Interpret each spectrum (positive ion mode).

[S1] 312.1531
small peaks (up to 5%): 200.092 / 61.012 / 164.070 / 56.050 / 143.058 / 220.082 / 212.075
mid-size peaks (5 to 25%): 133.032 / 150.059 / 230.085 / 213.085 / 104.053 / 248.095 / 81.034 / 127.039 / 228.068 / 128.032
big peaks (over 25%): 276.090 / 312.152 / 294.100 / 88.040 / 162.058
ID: Ion formula C12H23N3NaO5+; adduct and structure open. This ion alone may not settle the call. Some main peaks are unassigned, so the spectrum may be mixed. The spectrum may be mixed. RT = 6.8 min CE 30.

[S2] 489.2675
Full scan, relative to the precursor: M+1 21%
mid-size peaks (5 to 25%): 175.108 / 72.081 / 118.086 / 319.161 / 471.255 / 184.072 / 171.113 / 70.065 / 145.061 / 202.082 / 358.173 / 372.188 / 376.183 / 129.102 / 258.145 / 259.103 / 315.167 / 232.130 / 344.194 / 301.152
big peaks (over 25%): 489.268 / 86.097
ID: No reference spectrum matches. Formula: undetermined. Low-mass fragments fit 171.113 C8H15N2O2+, 145.061 C5H9N2O3+, 129.102 C6H13N2O+, 118.086 C5H12NO2+, 86.097 C5H12N+, 72.081 C4H10N+, 70.065 C4H8N+. Possible markers: 70.065 (proline immonium). RT = 6.8 min CE 30.

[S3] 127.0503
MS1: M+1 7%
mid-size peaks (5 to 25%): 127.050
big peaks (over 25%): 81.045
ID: C5H7N2O2+; most likely C5H6N2O2 as [M+H]+. No structure assigned. Confidence 0.79. RT = 6.8 min CE 30.
Annotated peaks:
- 81.045: C4H5N2+ (CH2O2 lost)
- 127.050: C5H7N2O2+ precursor
Chance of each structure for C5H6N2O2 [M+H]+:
- 4-imidazoleacetic acid, O=C(O)Cc1cnc[nH]1 (0.34)
- 1-Imidazoleacetic acid, O=C(O)Cn1ccnc1 (0.15)
- not listed (0.51)

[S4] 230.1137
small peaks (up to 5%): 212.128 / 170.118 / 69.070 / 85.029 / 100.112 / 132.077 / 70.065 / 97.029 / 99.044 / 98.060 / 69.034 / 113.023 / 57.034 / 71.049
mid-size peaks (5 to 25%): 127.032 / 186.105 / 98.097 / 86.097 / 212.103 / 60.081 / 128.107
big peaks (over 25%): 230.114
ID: Best ion formula, uncertain: C9H16N3O4+. This ion alone may not settle the call. Confidence 0.87. The spectrum may be mixed. RT = 6.8 min CE 30.
Annotated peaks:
- 57.034: C3H5O+ (C6H11N3O3 lost)
- 60.081: C3H10N+ (C6H6N2O4 lost)
- 69.034: C4H5O+ (C5H11N3O3 lost)
- 69.070: C5H9+ (C4H7N3O4 lost)
- 70.065: C4H8N+ (C5H8N2O4 lost)
- 71.049: C4H7O+ (C5H9N3O3 lost)
- 85.029: C4H5O2+ (C5H11N3O2 lost)
- 86.097: C5H12N+ (C4H4N2O4 lost)
- 97.029: C5H5O2+ (C4H11N3O2 lost)
- 98.060: C5H8NO+ (C4H8N2O3 lost)
- 98.097: C6H12N+ (C3H4N2O4 lost)
- 99.044: C5H7O2+ (C4H9N3O2 lost)
- 100.112: C6H14N+ (C3H2N2O4 lost)
- 113.023: C5H5O3+ (C4H11N3O lost)
- 128.107: C7H14NO+ (C2H2N2O3 lost)
- 132.077: C4H10N3O2+ (C5H6O2 lost)
- 212.103: C9H14N3O3+ (H2O lost)
- 230.114: C9H16N3O4+ precursor

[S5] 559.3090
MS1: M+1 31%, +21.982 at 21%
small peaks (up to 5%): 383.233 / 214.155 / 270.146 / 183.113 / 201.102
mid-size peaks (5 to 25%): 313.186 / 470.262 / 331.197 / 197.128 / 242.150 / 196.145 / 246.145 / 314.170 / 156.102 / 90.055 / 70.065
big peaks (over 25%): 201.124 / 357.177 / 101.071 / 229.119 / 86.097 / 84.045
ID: C24H43N6O9+; most likely C24H42N6O9 as [M+H]+. No structure assigned. Confidence 0.80. RT = 6.8 min CE 30.
Annotated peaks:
- 70.065: C4H8N+
- 84.045: C4H6NO+
- 86.097: C5H12N+
- 90.055: C3H8NO2+
- 101.071: C4H9N2O+
- 156.102: C8H14NO2+
- 183.113: C9H15N2O2+
- 196.145: C10H18N3O+
- 197.128: C10H17N2O2+
- 201.102: C12H13N2O+
- 201.124: C9H17N2O3+
- 214.155: C10H20N3O2+
- 229.119: C10H17N2O4+
- 242.150: C11H20N3O3+
- 246.145: C10H20N3O4+
- 270.146: C12H20N3O4+
- 331.197: C14H27N4O5+
- 357.177: C15H25N4O6+
- 470.262: C21H36N5O7+ (C3H7NO2 lost)
Chance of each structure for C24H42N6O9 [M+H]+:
- CC(C)CC(NC(=O)C(N)CC(=O)O)C(=O)NC(CCC(N)=O)C(=O)NC(CC(C)C)C(=O)NC(C)C(=O)O (in silico) (0.10)
- not listed (0.90)

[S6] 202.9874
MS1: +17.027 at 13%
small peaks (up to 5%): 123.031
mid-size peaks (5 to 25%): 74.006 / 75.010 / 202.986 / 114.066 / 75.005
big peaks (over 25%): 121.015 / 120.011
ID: Ion formula C3H8NO5S2+; adduct and structure open. The selected precursor is its M+1 isotope peak. RT = 6.8 min CE 30.

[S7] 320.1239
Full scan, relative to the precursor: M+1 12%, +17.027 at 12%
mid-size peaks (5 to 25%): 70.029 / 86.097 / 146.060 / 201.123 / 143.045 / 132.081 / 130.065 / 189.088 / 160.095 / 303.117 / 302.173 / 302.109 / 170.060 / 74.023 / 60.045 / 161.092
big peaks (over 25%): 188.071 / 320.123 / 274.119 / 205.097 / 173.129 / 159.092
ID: [M+H]+ of C15H17N3O5; a weak lead is NC(CC(=O)NC(Cc1c[nH]c2ccccc12)C(=O)O)C(=O)O or something close to it. Class: Carboxylic acids and derivatives. Confidence 0.52. RT = 6.8 min CE 30.
Annotated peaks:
- 60.045: C2H6NO+
- 70.029: C3H4NO+
- 74.023: C2H4NO2+
- 86.097: C5H12N+
- 130.065: C9H8N+ (C6H10N2O5 lost)
- 132.081: C9H10N+ (C6H8N2O5 lost)
- 143.045: C5H7N2O3+ (C10H11NO2 lost)
- 146.060: C9H8NO+ (C6H10N2O4 lost)
- 159.092: C10H11N2+ (C5H7NO5 lost)
- 161.092: C6H13N2O3+ (C9H5NO2 lost)
- 170.060: C11H8NO+ (C4H10N2O4 lost)
- 188.071: C11H10NO2+ (C4H8N2O3 lost)
- 205.097: C11H13N2O2+ (C4H5NO3 lost)
- 274.119: C14H16N3O3+ (CH2O2 lost)
- 320.123: C15H18N3O5+ precursor
Chance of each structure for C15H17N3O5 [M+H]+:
- NC(CC(=O)NC(Cc1c[nH]c2ccccc12)C(=O)O)C(=O)O (0.40)
- aspartyltryptophan, NC(CC(=O)O)C(=O)NC(Cc1c[nH]c2ccccc12)C(=O)O (0.21)
- not listed (0.39)

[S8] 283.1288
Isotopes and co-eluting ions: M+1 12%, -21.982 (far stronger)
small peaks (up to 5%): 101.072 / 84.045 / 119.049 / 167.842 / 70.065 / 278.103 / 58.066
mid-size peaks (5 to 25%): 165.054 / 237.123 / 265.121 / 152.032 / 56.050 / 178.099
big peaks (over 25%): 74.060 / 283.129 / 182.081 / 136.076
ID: Likely Thr-Tyr, CC(O)C(N)C(=O)NC(Cc1ccc(O)cc1)C(=O)O or a close isomer (C13H18N2O5, [M+H]+). Class: Carboxylic acids and derivatives. Confidence 0.76. RT = 6.8 min CE 30.
Annotated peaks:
- 56.050: C3H6N+
- 74.060: C3H8NO+
- 101.072: C4H9N2O+ (C9H10O4 lost)
- 136.076: C8H10NO+ (C5H9NO4 lost)
- 165.054: C9H9O3+ (C4H10N2O2 lost)
- 182.081: C9H12NO3+ (C4H7NO2 lost)
- 237.123: C12H17N2O3+ (CH2O2 lost)
- 283.129: C13H19N2O5+ precursor
Chance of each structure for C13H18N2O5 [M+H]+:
- Thr-Tyr, CC(O)C(N)C(=O)NC(Cc1ccc(O)cc1)C(=O)O (0.76)
- not listed (0.24)

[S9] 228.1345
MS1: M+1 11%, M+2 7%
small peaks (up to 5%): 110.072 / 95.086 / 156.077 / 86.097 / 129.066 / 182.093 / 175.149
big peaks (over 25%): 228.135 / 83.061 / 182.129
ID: Best ion formula, uncertain: C10H18N3O3+. Class: Carboxylic acids and derivatives. Possibly formed in the source. Confidence 0.83. RT = 6.9 min CE 30.
Annotated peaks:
- 83.061: C4H7N2+ (C6H11NO3 lost)
- 86.097: C5H12N+ (C5H6N2O3 lost)
- 95.086: C7H11+ (C3H7N3O3 lost)
- 110.072: C5H8N3+ (C5H10O3 lost)
- 156.077: C6H10N3O2+ (C4H8O lost)
- 182.129: C9H16N3O+ (CH2O2 lost)
- 228.135: C10H18N3O3+ precursor

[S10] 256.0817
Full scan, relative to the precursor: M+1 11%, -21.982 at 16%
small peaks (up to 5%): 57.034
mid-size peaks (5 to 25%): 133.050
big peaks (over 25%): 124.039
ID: Likely ribosylnicotinic acid, O=C([O-])c1ccc[n+](C2OC(CO)C(O)C2O)c1 (C11H14NO6, [M]+). Class: Organooxygen compounds. Confidence 0.83. RT = 6.9 min CE 30.
Annotated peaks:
- 124.039: C6H6NO2+ (piece *[n+]1cccc(C(=O)[O-])c1)
- 133.050: C5H9O4+ (piece *C1OC(CO)C(O)C1O)
Chance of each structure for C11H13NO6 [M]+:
- ribosylnicotinic acid, O=C([O-])c1ccc[n+](C2OC(CO)C(O)C2O)c1 (0.83)
- not listed (0.17)

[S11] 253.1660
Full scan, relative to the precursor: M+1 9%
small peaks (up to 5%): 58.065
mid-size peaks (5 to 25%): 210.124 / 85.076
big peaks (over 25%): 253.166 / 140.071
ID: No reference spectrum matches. Formula candidates: C12H21N4O2+, score 0.90. Top candidate: [M+H]+ of C12H20N4O2. Under C12H21N4O2+: peaks explained: 210.124 C10H16N3O2+, 140.071 C7H10NO2+, 85.076 C4H9N2+, 58.065 C3H8N+. RT = 7.0 min CE 30.

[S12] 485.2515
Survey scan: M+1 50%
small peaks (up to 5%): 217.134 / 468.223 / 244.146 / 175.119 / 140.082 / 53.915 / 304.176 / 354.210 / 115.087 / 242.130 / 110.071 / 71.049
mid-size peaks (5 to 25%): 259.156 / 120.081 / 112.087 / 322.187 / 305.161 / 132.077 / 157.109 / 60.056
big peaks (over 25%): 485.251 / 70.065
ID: Likely Arg-Phe-Tyr, NC(N)=NCCCC(N)C(=O)NC(Cc1ccccc1)C(=O)NC(Cc1ccc(O)cc1)C(=O)O or a close isomer (C24H32N6O5, [M+H]+). Confidence 0.74. RT = 7.0 min CE 30.
Annotated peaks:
- 70.065: C4H8N+
- 71.049: C4H7O+
- 110.071: C5H8N3+
- 112.087: C5H10N3+
- 115.087: C5H11N2O+
- 120.081: C8H10N+
- 132.077: C4H10N3O2+
- 140.082: C6H10N3O+
- 157.109: C6H13N4O+
- 175.119: C6H15N4O2+
- 217.134: C13H17N2O+
- 244.146: C14H18N3O+
- 259.156: C14H19N4O+
- 304.176: C15H22N5O2+ (C9H11NO3 lost)
- 305.161: C15H21N4O3+ (C9H12N2O2 lost)
- 322.187: C15H24N5O3+ (C9H9NO2 lost)
- 485.251: C24H33N6O5+ precursor
Chance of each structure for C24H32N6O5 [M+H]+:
- Arg-Phe-Tyr, NC(N)=NCCCC(N)C(=O)NC(Cc1ccccc1)C(=O)NC(Cc1ccc(O)cc1)C(=O)O (0.74)
- not listed (0.26)

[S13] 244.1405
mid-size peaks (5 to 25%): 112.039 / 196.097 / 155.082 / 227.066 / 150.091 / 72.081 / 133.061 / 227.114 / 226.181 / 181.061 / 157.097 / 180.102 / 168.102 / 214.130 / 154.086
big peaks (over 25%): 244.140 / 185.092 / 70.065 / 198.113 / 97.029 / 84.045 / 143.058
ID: Best ion formula, uncertain: C9H18N5O3+. Class: Carboxylic acids and derivatives. Confidence 0.69. The spectrum may be mixed. RT = 7.2 min CE 30.
Annotated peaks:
- 70.065: C4H8N+ (C5H10N4O3 lost)
- 72.081: C4H10N+ (C5H8N4O3 lost)
- 84.045: C4H6NO+ (C5H12N4O2 lost)
- 97.029: C5H5O2+ (C4H13N5O lost)
- 112.039: C5H6NO2+ (C4H12N4O lost)
- 133.061: C4H9N2O3+ (C5H9N3 lost)
- 155.082: C7H11N2O2+ (C2H7N3O lost)
- 157.097: C7H13N2O2+ (C2H5N3O lost)
- 185.092: C8H13N2O3+ (CH5N3 lost)
- 214.130: C8H16N5O2+ (CH2O lost)
- 227.114: C9H15N4O3+ (NH3 lost)
- 244.140: C9H18N5O3+ precursor

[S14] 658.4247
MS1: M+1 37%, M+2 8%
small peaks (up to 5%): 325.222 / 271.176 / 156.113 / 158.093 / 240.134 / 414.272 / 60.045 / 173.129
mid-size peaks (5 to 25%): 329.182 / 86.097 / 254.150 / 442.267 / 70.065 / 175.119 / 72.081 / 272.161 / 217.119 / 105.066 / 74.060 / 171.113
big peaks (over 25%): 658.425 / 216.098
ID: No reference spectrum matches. Formula: undetermined. Low-mass fragments fit 171.113 C8H15N2O2+, 158.093 C6H12N3O2+, 156.113 C7H14N3O+, 105.066 C3H9N2O2+, 86.097 C5H12N+, 74.060 C3H8NO+, 72.081 C4H10N+, 70.065 C4H8N+, 60.045 C2H6NO+. Possible markers: 86.097 (leucine or isoleucine immonium), 70.065 (proline immonium). RT = 7.2 min CE 30.

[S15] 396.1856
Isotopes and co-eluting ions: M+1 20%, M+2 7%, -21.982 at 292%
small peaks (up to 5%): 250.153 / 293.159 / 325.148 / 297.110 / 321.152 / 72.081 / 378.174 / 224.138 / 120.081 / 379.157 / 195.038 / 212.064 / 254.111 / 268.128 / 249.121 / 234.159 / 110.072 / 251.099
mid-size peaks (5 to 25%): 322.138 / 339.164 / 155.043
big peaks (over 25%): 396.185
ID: Best ion formula, uncertain: C15H27N5NaO6+. Confidence 0.82. RT = 7.2 min CE 30.
Annotated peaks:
- 72.081: C4H10N+
- 110.072: C5H8N3+
- 120.081: C8H10N+
- 155.043: C4H8N2NaO3+
- 195.038: C6H8N2NaO4+
- 212.064: C6H11N3NaO4+ (C9H16N2O2 lost)
- 224.138: C9H19N3NaO2+ (C6H8N2O4 lost)
- 249.121: C11H18N2NaO3+ (C4H9N3O3 lost)
- 250.153: C11H21N3NaO2+ (C4H6N2O4 lost)
- 251.099: C7H15N4O6+ (C8H12NNa lost)
- 254.111: C9H17N3NaO4+ (C6H10N2O2 lost)
- 293.159: C12H22N4NaO3+ (C3H5NO3 lost)
- 322.138: C13H21N3NaO5+ (C2H6N2O lost)
- 325.148: C12H22N4NaO5+ (C3H5NO lost)
- 339.164: C13H24N4NaO5+ (C2H3NO lost)
- 396.185: C15H27N5NaO6+ precursor

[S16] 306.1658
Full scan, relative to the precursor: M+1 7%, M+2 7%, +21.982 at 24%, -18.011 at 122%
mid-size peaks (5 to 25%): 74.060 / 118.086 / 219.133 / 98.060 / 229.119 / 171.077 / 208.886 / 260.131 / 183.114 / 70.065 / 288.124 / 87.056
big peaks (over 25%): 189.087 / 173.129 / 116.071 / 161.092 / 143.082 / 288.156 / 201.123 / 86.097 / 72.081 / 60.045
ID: [M+H]+ of C12H23N3O6; a weak lead is Ser-Thr-Val, CC(C)C(NC(=O)C(NC(=O)C(N)CO)C(C)O)C(=O)O or something close to it. Confidence 0.52. RT = 7.3 min CE 30.
Annotated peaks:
- 60.045: C2H6NO+
- 70.065: C4H8N+
- 72.081: C4H10N+
- 74.060: C3H8NO+
- 86.097: C5H12N+
- 87.056: C3H7N2O+
- 98.060: C5H8NO+
- 116.071: C5H10NO2+ (C7H14N2O4 lost)
- 118.086: C5H12NO2+ (C7H12N2O4 lost)
- 143.082: C6H11N2O2+ (C6H13NO4 lost)
- 161.092: C6H13N2O3+ (C6H11NO3 lost)
- 171.077: C7H11N2O3+ (C5H13NO3 lost)
- 173.129: C8H17N2O2+ (C4H7NO4 lost)
- 183.114: C9H15N2O2+ (C3H9NO4 lost)
- 189.087: C7H13N2O4+ (C5H11NO2 lost)
- 201.123: C9H17N2O3+ (C3H7NO3 lost)
- 219.133: C9H19N2O4+ (C3H5NO2 lost)
- 229.119: C10H17N2O4+ (C2H7NO2 lost)
- 288.156: C12H22N3O5+ (H2O lost)
Chance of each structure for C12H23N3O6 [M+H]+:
- Ser-Thr-Val, CC(C)C(NC(=O)C(NC(=O)C(N)CO)C(C)O)C(=O)O (0.36)
- not listed (0.64)

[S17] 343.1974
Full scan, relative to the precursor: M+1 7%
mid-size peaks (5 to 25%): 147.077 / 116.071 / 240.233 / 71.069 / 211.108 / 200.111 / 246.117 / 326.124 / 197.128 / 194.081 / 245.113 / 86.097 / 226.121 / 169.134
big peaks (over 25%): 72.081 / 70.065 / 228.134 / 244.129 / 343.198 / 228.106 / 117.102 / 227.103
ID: [M+H]+ of C15H26N4O5; a weak lead is Val-Gln-Pro, CC(C)C(N)C(=O)NC(CCC(N)=O)C(=O)N1CCCC1C(=O)O or something close to it. Class: Carboxylic acids and derivatives. Confidence 0.52. RT = 7.3 min CE 30.
Annotated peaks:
- 70.065: C4H8N+
- 72.081: C4H10N+
- 86.097: C5H12N+
- 116.071: C5H10NO2+
- 117.102: C5H13N2O+
- 147.077: C5H11N2O3+ (C10H16N2O2 lost)
- 169.134: C9H17N2O+ (C6H10N2O4 lost)
- 194.081: C10H12NO3+ (C5H15N3O2 lost)
- 197.128: C10H17N2O2+ (C5H10N2O3 lost)
- 211.108: C10H15N2O3+ (C5H12N2O2 lost)
- 227.103: C10H15N2O4+ (C5H12N2O lost)
- 228.134: C10H18N3O3+ (C5H9NO2 lost)
- 244.129: C10H18N3O4+ (C5H9NO lost)
- 245.113: C10H17N2O5+ (C5H10N2 lost)
- 343.198: C15H27N4O5+ precursor
Chance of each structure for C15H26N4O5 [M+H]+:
- Val-Gln-Pro, CC(C)C(N)C(=O)NC(CCC(N)=O)C(=O)N1CCCC1C(=O)O (0.52)
- not listed (0.48)

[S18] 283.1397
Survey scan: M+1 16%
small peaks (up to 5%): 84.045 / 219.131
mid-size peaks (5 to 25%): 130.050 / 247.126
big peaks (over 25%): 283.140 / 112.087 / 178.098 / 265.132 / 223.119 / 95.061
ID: Best ion formula, uncertain: C12H19N4O4+. This spectrum alone may not be enough to confirm it. Confidence 0.59. RT = 7.4 min CE 30.
Annotated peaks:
- 95.061: C5H7N2+ (C7H12N2O4 lost)
- 112.087: C5H10N3+ (C7H9NO4 lost)
- 130.050: C5H8NO3+ (C7H11N3O lost)
- 178.098: C9H12N3O+ (C3H7NO3 lost)
- 223.119: C10H15N4O2+ (C2H4O2 lost)
- 283.140: C12H19N4O4+ precursor

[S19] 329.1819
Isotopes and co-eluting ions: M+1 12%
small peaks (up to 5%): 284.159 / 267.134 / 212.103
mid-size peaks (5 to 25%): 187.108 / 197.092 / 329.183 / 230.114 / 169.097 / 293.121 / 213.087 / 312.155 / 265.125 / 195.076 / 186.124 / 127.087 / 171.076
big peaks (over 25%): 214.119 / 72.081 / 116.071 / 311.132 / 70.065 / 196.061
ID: [M+H]+ of C14H24N4O5; a weak lead is Val-Asn-Pro, CC(C)C(N)C(=O)NC(CC(N)=O)C(=O)N1CCCC1C(=O)O or something close to it. Class: Polypeptides. Confidence 0.52. RT = 7.4 min CE 30.
Annotated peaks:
- 70.065: C4H8N+
- 72.081: C4H10N+
- 116.071: C5H10NO2+
- 127.087: C6H11N2O+
- 169.097: C8H13N2O2+ (C6H12N2O3 lost)
- 171.076: C7H11N2O3+ (C7H14N2O2 lost)
- 186.124: C8H16N3O2+ (C6H9NO3 lost)
- 187.108: C8H15N2O3+ (C6H10N2O2 lost)
- 195.076: C9H11N2O3+ (C5H14N2O2 lost)
- 196.061: C9H10NO4+ (C5H15N3O lost)
- 197.092: C9H13N2O3+ (C5H12N2O2 lost)
- 213.087: C9H13N2O4+ (C5H12N2O lost)
- 214.119: C9H16N3O3+ (C5H9NO2 lost)
- 230.114: C9H16N3O4+ (C5H9NO lost)
- 267.134: C13H19N2O4+ (CH6N2O lost)
- 312.155: C14H22N3O5+ (NH3 lost)
- 329.183: C14H25N4O5+ precursor
Chance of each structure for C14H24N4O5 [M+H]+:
- Val-Asn-Pro, CC(C)C(N)C(=O)NC(CC(N)=O)C(=O)N1CCCC1C(=O)O (0.52)
- not listed (0.48)

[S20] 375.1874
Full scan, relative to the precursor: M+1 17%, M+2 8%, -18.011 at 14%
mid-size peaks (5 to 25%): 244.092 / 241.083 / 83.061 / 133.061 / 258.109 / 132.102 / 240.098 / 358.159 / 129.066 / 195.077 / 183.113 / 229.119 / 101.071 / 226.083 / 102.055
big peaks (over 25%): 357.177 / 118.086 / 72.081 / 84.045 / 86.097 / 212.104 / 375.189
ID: [M+H]+ of C15H26N4O7; a weak lead is Gln-Glu-Val, CC(C)C(NC(=O)C(CCC(=O)O)NC(=O)C(N)CCC(N)=O)C(=O)O or something close to it. Confidence 0.51. RT = 7.5 min CE 30.
Annotated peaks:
- 72.081: C4H10N+
- 83.061: C4H7N2+
- 84.045: C4H6NO+
- 86.097: C5H12N+
- 101.071: C4H9N2O+
- 102.055: C4H8NO2+
- 118.086: C5H12NO2+
- 129.066: C5H9N2O2+
- 132.102: C6H14NO2+
- 133.061: C4H9N2O3+
- 183.113: C9H15N2O2+ (C6H12N2O5 lost)
- 195.077: C9H11N2O3+ (C6H16N2O4 lost)
- 212.104: C9H14N3O3+ (C6H13NO4 lost)
- 226.083: C9H12N3O4+ (C6H15NO3 lost)
- 229.119: C10H17N2O4+ (C5H10N2O3 lost)
- 240.098: C10H14N3O4+ (C5H13NO3 lost)
- 241.083: C10H13N2O5+ (C5H14N2O2 lost)
- 244.092: C9H14N3O5+ (C6H13NO2 lost)
- 258.109: C10H16N3O5+ (C5H11NO2 lost)
- 357.177: C15H25N4O6+ (H2O lost)
- 375.189: C15H27N4O7+ precursor
Chance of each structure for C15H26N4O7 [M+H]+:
- Gln-Glu-Val, CC(C)C(NC(=O)C(CCC(=O)O)NC(=O)C(N)CCC(N)=O)C(=O)O (0.35)
- Glu-Gln-Val, CC(C)C(NC(=O)C(CCC(N)=O)NC(=O)C(N)CCC(=O)O)C(=O)O (0.09)
- not listed (0.56)

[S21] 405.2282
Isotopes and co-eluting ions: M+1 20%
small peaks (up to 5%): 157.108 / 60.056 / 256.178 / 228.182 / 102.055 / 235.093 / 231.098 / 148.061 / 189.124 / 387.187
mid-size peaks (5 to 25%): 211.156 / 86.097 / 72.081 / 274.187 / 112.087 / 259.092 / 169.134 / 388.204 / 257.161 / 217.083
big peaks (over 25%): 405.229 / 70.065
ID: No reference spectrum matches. Formula: undetermined. Low-mass fragments fit 157.108 C6H13N4O+, 148.061 C5H10NO4+, 112.087 C5H10N3+, 102.055 C4H8NO2+, 72.081 C4H10N+, 70.065 C4H8N+. Possible markers: 70.065 (proline immonium). RT = 7.5 min CE 30.

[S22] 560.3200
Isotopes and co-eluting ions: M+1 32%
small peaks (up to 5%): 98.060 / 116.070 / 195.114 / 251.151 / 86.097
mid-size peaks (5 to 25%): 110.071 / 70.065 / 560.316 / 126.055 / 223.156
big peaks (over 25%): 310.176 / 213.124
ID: C27H42N7O6+; most likely C27H41N7O6 as [M+H]+. No structure assigned. Confidence 0.77. RT = 7.5 min CE 30.
Annotated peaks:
- 70.065: C4H8N+
- 98.060: C5H8NO+
- 110.071: C5H8N3+
- 116.070: C5H10NO2+
- 126.055: C6H8NO2+
- 195.114: C10H15N2O2+
- 213.124: C10H17N2O3+
- 223.156: C11H19N4O+
- 251.151: C12H19N4O2+
- 310.176: C15H24N3O4+
- 560.316: C27H42N7O6+ precursor

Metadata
Instrument: Thermo Q Exactive HF hybrid Orbitrap
Sample: run type: pooled QC; chromatography: HILIC; XBridge BEH Amide (100 x 2.1mm,2.5um); material: Feces
Dataset: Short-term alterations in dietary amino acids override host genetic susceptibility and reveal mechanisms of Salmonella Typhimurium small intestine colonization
